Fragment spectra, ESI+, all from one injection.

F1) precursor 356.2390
114.0548 | 12 "C5H8NO2+"; 116.0707 | 13 "C5H10NO2+"; 167.1423 | 9 "C11H19O+"; 179.1793 | 4 "C13H23+"
198.0761 | 5 "C9H12NO4+"; 320.2213 | 30 "C19H30NO3+"; 322.2228 | 5; 338.2330 | 100 "C19H32NO4+"
339.2361 | 15; 340.2375 | 6
Interpretation: Best ion formula, uncertain: C19H34NO5+. Retention time: 3.3 min.

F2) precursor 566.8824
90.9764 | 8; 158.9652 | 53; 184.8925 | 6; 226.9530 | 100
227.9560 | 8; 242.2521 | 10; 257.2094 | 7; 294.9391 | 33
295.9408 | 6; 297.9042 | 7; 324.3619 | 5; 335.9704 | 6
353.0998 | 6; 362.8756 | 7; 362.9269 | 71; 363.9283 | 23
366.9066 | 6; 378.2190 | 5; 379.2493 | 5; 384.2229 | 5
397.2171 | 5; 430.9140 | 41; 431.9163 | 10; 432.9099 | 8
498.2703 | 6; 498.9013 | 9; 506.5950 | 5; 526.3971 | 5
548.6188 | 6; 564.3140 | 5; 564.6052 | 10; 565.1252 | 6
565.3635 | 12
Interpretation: Reads as inorganic or metal-containing ion. Retention time: 11.0 min.

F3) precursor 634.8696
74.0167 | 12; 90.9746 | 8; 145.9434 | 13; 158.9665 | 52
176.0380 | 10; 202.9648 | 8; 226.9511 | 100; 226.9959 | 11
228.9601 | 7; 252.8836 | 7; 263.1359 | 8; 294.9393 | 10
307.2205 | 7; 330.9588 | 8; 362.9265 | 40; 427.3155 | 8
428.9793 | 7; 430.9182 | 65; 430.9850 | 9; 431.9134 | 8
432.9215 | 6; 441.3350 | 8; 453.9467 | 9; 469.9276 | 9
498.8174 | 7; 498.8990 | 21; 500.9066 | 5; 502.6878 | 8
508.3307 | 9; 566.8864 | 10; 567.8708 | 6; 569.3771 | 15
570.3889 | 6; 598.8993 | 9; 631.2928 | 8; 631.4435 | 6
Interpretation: Reads as inorganic or metal-containing ion. Retention time: 11.4 min.

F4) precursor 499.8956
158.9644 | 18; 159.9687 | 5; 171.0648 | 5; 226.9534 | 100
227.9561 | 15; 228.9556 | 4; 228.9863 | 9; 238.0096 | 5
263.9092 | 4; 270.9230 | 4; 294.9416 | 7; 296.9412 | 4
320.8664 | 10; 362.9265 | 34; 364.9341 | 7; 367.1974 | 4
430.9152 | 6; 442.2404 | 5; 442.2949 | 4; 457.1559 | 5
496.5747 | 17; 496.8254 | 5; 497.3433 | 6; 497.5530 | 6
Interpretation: Reads as inorganic or metal-containing ion. Retention time: 11.7 min.

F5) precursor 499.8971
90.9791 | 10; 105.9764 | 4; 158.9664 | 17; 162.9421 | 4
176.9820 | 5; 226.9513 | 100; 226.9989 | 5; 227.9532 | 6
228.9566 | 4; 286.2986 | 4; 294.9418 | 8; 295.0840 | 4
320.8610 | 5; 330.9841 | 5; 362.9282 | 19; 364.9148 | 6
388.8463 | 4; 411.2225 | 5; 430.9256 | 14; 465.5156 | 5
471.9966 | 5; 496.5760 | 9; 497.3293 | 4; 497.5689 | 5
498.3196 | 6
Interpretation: Reads as inorganic or metal-containing ion. A better scan would help confirm this. Retention time: 11.8 min.

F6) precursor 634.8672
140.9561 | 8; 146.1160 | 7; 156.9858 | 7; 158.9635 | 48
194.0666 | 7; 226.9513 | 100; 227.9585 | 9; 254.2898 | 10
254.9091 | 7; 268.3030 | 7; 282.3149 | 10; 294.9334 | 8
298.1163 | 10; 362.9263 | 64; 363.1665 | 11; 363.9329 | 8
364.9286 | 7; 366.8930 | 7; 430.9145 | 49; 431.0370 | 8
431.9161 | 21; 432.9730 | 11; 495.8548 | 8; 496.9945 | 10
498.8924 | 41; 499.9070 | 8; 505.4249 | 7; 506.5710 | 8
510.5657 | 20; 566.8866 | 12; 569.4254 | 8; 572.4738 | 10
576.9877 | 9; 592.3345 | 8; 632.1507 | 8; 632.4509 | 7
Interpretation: Reads as inorganic or metal-containing ion. A better scan would help confirm this. Retention time: 11.9 min.

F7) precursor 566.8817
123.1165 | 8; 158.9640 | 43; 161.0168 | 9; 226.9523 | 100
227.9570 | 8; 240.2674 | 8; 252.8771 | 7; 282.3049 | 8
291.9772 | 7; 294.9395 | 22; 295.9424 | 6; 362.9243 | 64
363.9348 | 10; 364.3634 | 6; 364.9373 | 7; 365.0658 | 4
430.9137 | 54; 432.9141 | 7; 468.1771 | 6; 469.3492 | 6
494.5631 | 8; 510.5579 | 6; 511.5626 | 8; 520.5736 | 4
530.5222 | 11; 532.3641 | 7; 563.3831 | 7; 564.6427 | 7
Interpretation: Reads as inorganic or metal-containing ion. Retention time: 12.1 min.

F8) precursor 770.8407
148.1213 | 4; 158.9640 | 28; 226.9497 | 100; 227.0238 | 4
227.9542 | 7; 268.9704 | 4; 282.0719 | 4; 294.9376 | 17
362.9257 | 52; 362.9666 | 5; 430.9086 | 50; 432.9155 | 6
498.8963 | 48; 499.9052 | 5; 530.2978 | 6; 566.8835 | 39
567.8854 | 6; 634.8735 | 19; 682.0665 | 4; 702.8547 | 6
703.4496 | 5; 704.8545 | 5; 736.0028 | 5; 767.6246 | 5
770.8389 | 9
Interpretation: Probably not a sample metabolite as such: salt cluster ion, C11H7O18F6Na10+. Retention time: 12.4 min.

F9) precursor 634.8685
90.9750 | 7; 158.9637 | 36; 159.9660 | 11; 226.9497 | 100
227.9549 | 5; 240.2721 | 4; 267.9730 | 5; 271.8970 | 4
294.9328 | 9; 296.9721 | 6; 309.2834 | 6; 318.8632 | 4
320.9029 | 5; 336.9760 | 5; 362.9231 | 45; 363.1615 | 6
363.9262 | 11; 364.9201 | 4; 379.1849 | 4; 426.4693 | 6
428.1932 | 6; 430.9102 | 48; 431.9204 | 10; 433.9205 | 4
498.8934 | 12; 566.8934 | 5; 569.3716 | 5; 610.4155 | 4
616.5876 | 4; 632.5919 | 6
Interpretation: Reads as inorganic or metal-containing ion. Retention time: 12.4 min.

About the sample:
Source: Cyanobacteria
Acquired on: maXis
Preparation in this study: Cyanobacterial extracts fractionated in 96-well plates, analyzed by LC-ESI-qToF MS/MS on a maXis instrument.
Method: LC-ESI-qToF MS/MS, maXis
Data set: Cyanobacteria
Repository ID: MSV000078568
